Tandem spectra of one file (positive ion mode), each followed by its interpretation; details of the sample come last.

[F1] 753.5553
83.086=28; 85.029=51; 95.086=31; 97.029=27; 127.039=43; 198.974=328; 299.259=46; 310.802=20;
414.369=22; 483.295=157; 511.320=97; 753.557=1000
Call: Low-mass fragments fit 127.039 C6H7O3+, 97.029 C5H5O2+, 95.086 C7H11+, 85.029 C4H5O2+, 83.086 C6H11+. Formula: undetermined. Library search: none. Retention 7.7 min.

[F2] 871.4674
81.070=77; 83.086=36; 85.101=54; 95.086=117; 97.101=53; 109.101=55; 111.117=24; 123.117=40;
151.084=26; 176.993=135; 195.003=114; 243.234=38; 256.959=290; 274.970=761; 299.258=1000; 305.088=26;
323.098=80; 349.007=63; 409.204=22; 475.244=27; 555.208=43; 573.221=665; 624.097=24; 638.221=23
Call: Low-mass fragments fit 109.101 C8H13+, 97.101 C7H13+, 95.086 C7H11+, 85.101 C6H13+, 81.070 C6H9+. Formula: undetermined. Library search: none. Retention 7.7 min.

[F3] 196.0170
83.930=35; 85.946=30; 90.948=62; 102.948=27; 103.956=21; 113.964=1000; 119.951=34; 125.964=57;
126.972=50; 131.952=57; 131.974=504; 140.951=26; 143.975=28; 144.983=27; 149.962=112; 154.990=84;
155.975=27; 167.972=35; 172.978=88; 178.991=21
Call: Likely inorganic or metal-containing ion. Confidence 0.80. Retention 7.8 min.

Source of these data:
Species: Bacillus subtilis
Acquired on: Q Exactive
Preparation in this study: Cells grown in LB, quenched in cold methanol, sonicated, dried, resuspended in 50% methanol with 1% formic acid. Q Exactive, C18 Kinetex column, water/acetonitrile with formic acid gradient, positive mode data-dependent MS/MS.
Project: Bacillus-Fungus interaction IV
Tags: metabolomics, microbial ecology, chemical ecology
